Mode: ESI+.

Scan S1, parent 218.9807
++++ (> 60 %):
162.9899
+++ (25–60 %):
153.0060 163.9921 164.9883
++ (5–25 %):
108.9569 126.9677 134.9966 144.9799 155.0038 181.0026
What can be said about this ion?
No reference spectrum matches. No formula scored well. Mass differences fit C2H2O3 to 144.9799. Eluted at 0.2 min.

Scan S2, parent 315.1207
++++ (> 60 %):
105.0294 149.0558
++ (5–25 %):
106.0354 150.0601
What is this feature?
Best ion formula, uncertain: C18H19O5+. This scan alone may not settle the call. Much of the strong signal is not assigned to this ion. Eluted at 0.6 min.

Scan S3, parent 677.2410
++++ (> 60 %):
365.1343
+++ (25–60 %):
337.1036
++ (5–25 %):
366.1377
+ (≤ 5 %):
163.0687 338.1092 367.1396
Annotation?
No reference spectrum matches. Candidate ion formulas, none certain: C28H41N2O17+ (100% of fragment height). Eluted at 2.5 min.

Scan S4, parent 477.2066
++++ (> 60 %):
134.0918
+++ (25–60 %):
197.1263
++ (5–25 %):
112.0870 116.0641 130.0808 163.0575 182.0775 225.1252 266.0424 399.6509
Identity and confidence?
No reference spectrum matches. No formula scored well. Eluted at 2.8 min.

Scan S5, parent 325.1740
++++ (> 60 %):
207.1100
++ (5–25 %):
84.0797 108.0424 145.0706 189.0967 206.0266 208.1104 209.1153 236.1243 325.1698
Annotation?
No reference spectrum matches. Candidate ion formulas, none certain: C16H25N2O5+ (54% of fragment height). By mass alone: 84.0797 C5H10N+. Eluted at 2.9 min.

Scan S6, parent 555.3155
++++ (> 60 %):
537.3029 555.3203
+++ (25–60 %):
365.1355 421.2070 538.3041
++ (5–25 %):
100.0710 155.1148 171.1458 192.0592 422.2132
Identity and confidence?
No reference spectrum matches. No formula scored well. Mass differences fit H2O to 537.3029. Eluted at 3.2 min.

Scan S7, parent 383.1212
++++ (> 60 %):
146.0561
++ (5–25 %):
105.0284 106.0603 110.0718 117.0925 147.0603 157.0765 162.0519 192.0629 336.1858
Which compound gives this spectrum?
Best ion formula, uncertain: C20H19N2O6+. Another ion of the same compound would help confirm this. Estimated probability 0.51. Eluted at 3.2 min.
Peak formulas, by exact mass: m/z 192.0629 C10H10NO3+ | m/z 105.0284 C2H5N2O3+

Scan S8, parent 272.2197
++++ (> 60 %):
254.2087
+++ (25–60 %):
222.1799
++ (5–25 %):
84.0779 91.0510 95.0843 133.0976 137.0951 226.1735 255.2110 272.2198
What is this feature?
Best ion formula, uncertain: C15H30NO3+. Estimated probability 0.57. Eluted at 3.8 min.
Peak formulas, by exact mass: m/z 272.2198 C15H30NO3+ (precursor) | m/z 254.2087 C15H28NO2+ | m/z 137.0951 C9H13O+ | m/z 95.0843 C7H11+

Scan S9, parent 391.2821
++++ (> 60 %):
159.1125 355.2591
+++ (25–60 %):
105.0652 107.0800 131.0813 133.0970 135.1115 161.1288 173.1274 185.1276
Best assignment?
Best ion formula, uncertain: C24H39O4+. Another ion of the same compound would help confirm this. Much of the strong signal is not assigned to this ion. Eluted at 5.0 min.

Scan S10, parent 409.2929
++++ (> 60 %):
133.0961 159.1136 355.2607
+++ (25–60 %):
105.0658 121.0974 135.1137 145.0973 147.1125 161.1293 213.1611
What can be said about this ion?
The ion is C24H41O5+. Much of the strong signal is not assigned to this ion. Eluted at 5.1 min.

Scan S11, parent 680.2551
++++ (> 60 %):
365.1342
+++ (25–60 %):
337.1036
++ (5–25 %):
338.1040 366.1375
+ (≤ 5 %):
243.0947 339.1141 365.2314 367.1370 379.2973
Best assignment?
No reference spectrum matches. Candidate ion formulas, none certain: C32H42NO15+ (96% of fragment height). Eluted at 5.1 min.

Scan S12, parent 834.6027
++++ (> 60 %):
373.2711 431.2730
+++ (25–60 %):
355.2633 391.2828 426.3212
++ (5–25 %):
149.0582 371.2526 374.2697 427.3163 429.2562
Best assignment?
Best ion formula, uncertain: C48H84NO10+. Class: Steroids and steroid derivatives. Estimated probability 0.85. Eluted at 5.2 min.
Peak formulas, by exact mass: m/z 431.2730 C26H39O5+ | m/z 429.2562 C26H37O5+ | m/z 427.3163 C28H43O3+ | m/z 426.3212 C32H42+• | m/z 391.2828 C27H37NO+• | m/z 373.2711 C24H37O3+ | m/z 371.2526 C24H35O3+ | m/z 149.0582 C9H9O2+

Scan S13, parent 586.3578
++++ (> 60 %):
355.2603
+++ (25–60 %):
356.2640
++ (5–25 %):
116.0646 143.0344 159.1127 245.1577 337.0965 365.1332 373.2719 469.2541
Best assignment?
Best ion formula, uncertain: C30H52NO10+. Much of the strong signal is not assigned to this ion. Eluted at 5.3 min.

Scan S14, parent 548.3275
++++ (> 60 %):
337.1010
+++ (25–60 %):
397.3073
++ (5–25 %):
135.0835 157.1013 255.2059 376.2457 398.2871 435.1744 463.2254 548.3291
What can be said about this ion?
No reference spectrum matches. No formula scored well. Eluted at 5.5 min.

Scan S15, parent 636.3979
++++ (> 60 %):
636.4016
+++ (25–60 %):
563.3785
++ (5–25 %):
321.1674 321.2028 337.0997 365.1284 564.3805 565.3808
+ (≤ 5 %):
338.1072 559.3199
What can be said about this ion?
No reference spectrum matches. No formula scored well. Eluted at 5.6 min.

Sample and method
Sample origin: Mus musculus
MS platform: maXis
Strain: C57BL/6NHsd
Material: feces
Dataset: Letrozole Treated Mice Fecal Metabolome
Accession: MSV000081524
